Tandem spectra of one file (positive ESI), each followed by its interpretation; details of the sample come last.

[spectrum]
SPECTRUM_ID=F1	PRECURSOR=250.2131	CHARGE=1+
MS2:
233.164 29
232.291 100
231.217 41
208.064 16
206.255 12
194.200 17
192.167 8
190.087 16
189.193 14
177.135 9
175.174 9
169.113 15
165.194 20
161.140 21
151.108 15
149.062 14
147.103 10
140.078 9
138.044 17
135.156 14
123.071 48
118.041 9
Small ions: 151.108 C5H15N2O3+. Formula: undetermined. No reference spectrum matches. Elutes at 18.7 min.

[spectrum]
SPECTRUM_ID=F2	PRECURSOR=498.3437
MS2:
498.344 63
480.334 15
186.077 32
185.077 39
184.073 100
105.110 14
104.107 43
Neutral losses: H2O to 480.334. Ion formula C24H51NO7P+; adduct and structure open. Likely class: Glycerophospholipids. What was isolated is the M+2 isotope of that ion. (p = 0.94). Elutes at 18.7 min.

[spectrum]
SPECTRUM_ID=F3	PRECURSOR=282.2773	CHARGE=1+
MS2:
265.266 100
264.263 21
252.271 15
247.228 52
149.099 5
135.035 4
Best ion formula, uncertain: C18H36NO+. Some main peaks are unassigned, so the spectrum may be mixed. Elutes at 18.9 min.

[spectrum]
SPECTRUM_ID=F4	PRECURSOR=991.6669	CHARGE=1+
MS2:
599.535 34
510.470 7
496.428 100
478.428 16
Ion formula C48H101N2O14P2+; adduct and structure open. A better scan would help confirm this. (p = 0.97). Elutes at 19.0 min.

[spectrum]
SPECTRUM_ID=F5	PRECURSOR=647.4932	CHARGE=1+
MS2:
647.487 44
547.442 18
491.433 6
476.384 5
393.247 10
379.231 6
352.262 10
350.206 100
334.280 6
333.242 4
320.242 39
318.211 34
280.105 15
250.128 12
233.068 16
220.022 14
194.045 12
Ion C36H68N2NaO6+, likely [M+Na]+ of C36H68N2O6; structure open. A better scan would help confirm this. (p = 0.72). Elutes at 19.0 min.

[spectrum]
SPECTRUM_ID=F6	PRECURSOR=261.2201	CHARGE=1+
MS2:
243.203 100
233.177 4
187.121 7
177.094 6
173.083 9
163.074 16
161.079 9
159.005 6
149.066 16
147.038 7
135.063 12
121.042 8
Ion formula C18H29O+; adduct and structure open. A better scan would help confirm this. Some main peaks are unassigned, so the spectrum may be mixed. Elutes at 19.1 min.

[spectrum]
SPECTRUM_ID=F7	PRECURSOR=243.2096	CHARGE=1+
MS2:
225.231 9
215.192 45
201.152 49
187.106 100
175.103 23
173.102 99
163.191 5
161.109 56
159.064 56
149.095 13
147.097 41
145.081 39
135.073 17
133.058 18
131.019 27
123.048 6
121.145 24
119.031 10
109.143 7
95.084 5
Ion formula C18H27+; adduct and structure open. A better scan would help confirm this. Some main peaks are unassigned, so the spectrum may be mixed. Elutes at 19.1 min.

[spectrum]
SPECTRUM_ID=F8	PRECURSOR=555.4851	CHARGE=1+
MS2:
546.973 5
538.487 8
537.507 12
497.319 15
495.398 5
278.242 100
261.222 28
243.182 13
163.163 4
Best ion formula, uncertain: C36H63N2O2+. Another ion of the same compound would help confirm this. Some main peaks are unassigned, so the spectrum may be mixed. Elutes at 19.2 min.

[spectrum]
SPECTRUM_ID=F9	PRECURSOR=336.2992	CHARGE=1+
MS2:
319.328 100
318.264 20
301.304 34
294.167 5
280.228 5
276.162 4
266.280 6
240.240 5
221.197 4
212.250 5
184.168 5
Best ion formula, uncertain: C20H38N3O+. A better scan would help confirm this. Some main peaks are unassigned, so the spectrum may be mixed. Elutes at 19.2 min.

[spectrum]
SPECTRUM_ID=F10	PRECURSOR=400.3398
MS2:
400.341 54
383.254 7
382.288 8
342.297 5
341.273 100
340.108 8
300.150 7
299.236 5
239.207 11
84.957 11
Ion formula C23H46NO4+; adduct and structure open. Some main peaks are unassigned, so the spectrum may be mixed. Elutes at 19.3 min.

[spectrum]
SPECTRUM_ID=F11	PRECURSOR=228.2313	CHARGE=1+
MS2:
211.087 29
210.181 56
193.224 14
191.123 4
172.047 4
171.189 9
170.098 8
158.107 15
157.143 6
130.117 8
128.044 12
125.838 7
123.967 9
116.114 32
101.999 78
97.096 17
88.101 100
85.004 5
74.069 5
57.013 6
Best ion formula, uncertain: C14H30NO+. A better scan would help confirm this. Some main peaks are unassigned, so the spectrum may be mixed. Elutes at 19.3 min.

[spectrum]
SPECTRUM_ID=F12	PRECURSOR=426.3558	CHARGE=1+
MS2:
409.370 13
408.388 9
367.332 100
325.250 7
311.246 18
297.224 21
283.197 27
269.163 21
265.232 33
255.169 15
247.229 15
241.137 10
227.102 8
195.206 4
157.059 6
Best ion formula, uncertain: C25H48NO4+. A better scan would help confirm this. Elutes at 19.4 min.

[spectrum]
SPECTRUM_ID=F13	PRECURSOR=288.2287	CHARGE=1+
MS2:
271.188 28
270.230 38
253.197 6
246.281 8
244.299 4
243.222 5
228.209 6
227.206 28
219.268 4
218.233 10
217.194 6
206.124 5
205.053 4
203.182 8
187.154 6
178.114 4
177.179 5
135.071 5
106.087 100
Best ion formula, uncertain: C17H31NNaO+. Another ion of the same compound would help confirm this. Some main peaks are unassigned, so the spectrum may be mixed. Elutes at 19.4 min.

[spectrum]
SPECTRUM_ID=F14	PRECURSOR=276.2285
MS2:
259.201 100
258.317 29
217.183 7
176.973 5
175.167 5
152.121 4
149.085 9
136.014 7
Ion formula C16H31NNaO+; adduct and structure open. Another ion of the same compound would help confirm this. Elutes at 19.5 min.

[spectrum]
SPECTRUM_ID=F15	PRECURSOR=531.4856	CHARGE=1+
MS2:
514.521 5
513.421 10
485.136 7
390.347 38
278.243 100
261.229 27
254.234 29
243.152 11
Best ion formula, uncertain: C34H63N2O2+. A better scan would help confirm this. Some main peaks are unassigned, so the spectrum may be mixed. Elutes at 19.5 min.

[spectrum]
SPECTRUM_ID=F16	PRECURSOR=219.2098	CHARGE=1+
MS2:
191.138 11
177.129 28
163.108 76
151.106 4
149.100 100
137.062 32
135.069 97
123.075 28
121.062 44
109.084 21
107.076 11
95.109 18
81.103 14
Ion formula C16H27+; adduct and structure open. A better scan would help confirm this. Some main peaks are unassigned, so the spectrum may be mixed. Elutes at 19.6 min.

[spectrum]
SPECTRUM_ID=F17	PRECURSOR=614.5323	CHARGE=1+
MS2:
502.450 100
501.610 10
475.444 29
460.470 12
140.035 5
Best ion formula, uncertain: C36H72NO6+. A better scan would help confirm this. Elutes at 19.6 min.

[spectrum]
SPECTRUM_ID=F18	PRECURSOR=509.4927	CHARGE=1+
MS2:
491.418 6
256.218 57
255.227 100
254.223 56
Best ion formula, uncertain: C32H63N2O2+. What was isolated is the M+2 isotope of that ion. (p = 0.68). Elutes at 19.6 min.

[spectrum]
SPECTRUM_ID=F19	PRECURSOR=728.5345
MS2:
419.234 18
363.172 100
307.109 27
Candidate ion formulas, none certain: C44H75NO5P+, score 0.29. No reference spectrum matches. Elutes at 19.6 min.

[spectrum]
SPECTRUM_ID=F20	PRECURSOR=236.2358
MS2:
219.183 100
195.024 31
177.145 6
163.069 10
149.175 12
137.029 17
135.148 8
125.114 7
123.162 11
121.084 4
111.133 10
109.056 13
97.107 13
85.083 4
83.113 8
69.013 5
Best ion formula, uncertain: C16H30N+. A better scan would help confirm this. Some main peaks are unassigned, so the spectrum may be mixed. Elutes at 19.8 min.

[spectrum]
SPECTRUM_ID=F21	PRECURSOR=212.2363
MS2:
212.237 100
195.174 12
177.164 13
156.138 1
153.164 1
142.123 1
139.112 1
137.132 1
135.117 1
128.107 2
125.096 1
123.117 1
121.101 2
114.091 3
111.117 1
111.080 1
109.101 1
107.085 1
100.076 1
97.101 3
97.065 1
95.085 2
Small ions: 153.164 C11H21+, 111.117 C8H15+, 97.101 C7H13+. Formula: undetermined. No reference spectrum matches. Elutes at 19.8 min.

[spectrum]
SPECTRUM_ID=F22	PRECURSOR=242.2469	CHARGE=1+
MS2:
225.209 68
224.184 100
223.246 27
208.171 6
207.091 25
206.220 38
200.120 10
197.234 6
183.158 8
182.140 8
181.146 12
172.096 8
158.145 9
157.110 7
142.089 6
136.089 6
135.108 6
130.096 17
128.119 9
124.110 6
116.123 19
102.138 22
Best ion formula, uncertain: C15H32NO+. A better scan would help confirm this. Some main peaks are unassigned, so the spectrum may be mixed. Elutes at 19.9 min.

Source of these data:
Sample origin: Homo sapiens
Mass spectrometer: LTQ Orbitrap Velos
Treatment: MERS-CoV delta35 mutant infection
Method: lipidomics, positive mode
Material: Calu-3 2B4 cells
Time: 7 hours
Data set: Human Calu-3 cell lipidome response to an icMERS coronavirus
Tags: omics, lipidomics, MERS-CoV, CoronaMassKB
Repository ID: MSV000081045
